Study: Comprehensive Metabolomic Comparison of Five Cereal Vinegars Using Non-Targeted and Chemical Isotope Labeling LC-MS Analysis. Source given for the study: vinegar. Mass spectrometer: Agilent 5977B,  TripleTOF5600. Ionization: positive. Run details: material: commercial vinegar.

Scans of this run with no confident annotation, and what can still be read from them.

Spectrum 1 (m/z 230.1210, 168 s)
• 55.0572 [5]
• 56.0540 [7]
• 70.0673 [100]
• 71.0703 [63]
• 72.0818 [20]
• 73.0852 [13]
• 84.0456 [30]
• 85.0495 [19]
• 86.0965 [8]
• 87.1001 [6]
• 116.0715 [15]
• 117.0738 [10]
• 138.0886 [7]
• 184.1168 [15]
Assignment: Composition C10H17N2O4+; not identified further. What was isolated is the M+1 isotope of that ion.

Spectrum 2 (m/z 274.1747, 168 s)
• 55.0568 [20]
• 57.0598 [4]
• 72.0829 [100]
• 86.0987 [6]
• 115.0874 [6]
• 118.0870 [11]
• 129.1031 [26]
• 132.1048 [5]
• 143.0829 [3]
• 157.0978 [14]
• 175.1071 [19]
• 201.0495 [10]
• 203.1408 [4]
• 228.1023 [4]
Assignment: Tentative composition C12H24N3O4+. This scan alone may not settle the call. Some main peaks are unassigned, so the spectrum may be mixed.

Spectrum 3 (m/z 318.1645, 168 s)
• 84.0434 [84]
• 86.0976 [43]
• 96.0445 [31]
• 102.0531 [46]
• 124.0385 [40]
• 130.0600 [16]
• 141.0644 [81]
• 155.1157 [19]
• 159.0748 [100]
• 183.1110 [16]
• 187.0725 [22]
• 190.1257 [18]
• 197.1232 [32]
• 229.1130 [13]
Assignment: Composition C13H24N3O6+; not identified further. This scan alone may not settle the call.

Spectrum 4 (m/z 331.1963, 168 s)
• 72.0829 [100]
• 89.0711 [37] C3H9N2O+
• 152.0706 [81] C8H10NO2+
• 166.0489 [48] C6H6N4O2+•
• 173.0926 [36] C7H13N2O3+
• 183.0777 [60] C8H11N2O3+
• 186.1248 [35] C8H16N3O2+
• 197.0925 [51] C9H13N2O3+
• 198.0746 [71] C7H10N4O3+•
• 200.1035 [46] C8H14N3O3+
• 214.1167 [61]
• 215.1013 [44]
• 232.1274 [51]
• 242.1486 [53]
Assignment: Ion C14H27N4O5+, likely [M+H]+ of C14H26N4O5; structure open. Confidence 0.94.
Structure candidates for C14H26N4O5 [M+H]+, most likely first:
- Val-Asn-Val, CC(C)C(N)C(=O)NC(CC(N)=O)C(=O)NC(C(=O)O)C(C)C (0.34)
- not listed (0.66)

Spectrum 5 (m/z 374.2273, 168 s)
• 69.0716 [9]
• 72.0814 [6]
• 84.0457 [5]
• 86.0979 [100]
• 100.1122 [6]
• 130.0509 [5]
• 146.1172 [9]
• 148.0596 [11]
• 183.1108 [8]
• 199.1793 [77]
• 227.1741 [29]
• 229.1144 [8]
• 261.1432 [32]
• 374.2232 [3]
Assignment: Fragments with one fitting formula: 100.1122 C6H14N+, 72.0814 C4H10N+.

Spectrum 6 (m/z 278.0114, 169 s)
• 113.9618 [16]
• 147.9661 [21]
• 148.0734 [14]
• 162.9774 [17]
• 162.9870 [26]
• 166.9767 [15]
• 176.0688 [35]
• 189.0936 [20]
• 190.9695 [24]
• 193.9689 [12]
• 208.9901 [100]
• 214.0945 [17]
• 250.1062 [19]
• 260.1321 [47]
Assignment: No confident match or formula.

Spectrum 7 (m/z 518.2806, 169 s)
• 70.0654 [11] C4H8N+
• 86.0960 [13] C5H12N+
• 131.0797 [18]
• 132.1012 [22]
• 159.0735 [38]
• 173.1305 [12]
• 219.1303 [49]
• 229.1156 [10] C5H17N4O6+
• 229.1535 [98]
• 230.1524 [15]
• 231.1598 [13]
• 272.1574 [13] C7H22N5O6+
• 290.1140 [11]
• 290.1671 [100]
Assignment: Tentative composition C22H40N5O9+. Confidence 0.57.

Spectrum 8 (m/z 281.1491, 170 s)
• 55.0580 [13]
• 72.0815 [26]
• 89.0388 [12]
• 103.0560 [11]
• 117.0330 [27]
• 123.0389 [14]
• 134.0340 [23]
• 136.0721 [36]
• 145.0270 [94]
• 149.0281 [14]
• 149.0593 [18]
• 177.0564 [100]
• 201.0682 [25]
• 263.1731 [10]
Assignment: Tentative composition C14H21N2O4+. This spectrum alone may not be enough to confirm it.

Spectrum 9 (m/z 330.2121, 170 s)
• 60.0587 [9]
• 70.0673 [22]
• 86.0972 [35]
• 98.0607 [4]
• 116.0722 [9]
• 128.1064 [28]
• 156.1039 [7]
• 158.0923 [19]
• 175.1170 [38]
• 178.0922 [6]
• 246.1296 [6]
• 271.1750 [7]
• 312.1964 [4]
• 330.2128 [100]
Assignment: Tentative composition C14H28N5O4+. This spectrum alone may not be enough to confirm it.

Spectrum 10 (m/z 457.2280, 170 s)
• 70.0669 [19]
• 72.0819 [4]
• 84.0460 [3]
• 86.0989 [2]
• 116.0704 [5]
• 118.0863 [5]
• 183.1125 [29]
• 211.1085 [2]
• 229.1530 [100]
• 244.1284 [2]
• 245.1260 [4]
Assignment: Composition C20H33N4O8+; not identified further.

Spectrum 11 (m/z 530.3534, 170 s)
• 70.0659 [21] C4H8N+
• 86.0994 [15]
• 171.1168 [7] C13H15+
• 185.1627 [14]
• 189.1200 [8]
• 199.1815 [18] C11H23N2O+
• 213.1599 [15] C11H21N2O2+
• 227.1773 [19] C12H23N2O2+
• 229.1561 [100] C11H21N2O3+
• 247.1067 [7]
• 289.1862 [7] C12H25N4O4+
• 302.1172 [15]
• 302.2024 [23]
• 326.1636 [8]
Assignment: Tentative composition C25H48N5O7+. This spectrum alone may not be enough to confirm it. Confidence 0.56.

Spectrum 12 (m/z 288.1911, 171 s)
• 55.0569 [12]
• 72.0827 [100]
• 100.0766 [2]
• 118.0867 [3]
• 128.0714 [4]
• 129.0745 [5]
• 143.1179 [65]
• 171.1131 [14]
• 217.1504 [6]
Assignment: Composition C13H26N3O4+; not identified further. This scan alone may not settle the call. Some main peaks are unassigned, so the spectrum may be mixed.

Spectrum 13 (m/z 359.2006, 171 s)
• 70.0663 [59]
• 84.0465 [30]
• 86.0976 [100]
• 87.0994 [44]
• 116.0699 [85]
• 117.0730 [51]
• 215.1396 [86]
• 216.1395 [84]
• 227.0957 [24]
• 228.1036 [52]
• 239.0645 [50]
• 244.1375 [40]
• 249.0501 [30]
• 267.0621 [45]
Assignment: Fragments with one fitting formula: 116.0699 C5H10NO2+, 86.0976 C5H12N+, 70.0663 C4H8N+.

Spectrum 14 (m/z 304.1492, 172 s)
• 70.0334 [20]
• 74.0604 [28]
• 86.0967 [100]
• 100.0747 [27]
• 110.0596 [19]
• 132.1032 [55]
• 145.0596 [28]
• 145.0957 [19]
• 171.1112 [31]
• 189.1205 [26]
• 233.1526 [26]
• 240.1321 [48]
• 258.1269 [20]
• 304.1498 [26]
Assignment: Tentative composition C12H22N3O6+.

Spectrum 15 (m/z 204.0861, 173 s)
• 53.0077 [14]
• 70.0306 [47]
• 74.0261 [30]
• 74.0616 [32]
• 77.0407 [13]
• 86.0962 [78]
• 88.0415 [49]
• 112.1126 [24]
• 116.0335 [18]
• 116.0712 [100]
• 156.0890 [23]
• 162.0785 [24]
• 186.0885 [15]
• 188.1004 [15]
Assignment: Composition C8H14NO5+; not identified further. This scan alone may not settle the call. Some main peaks are unassigned, so the spectrum may be mixed.
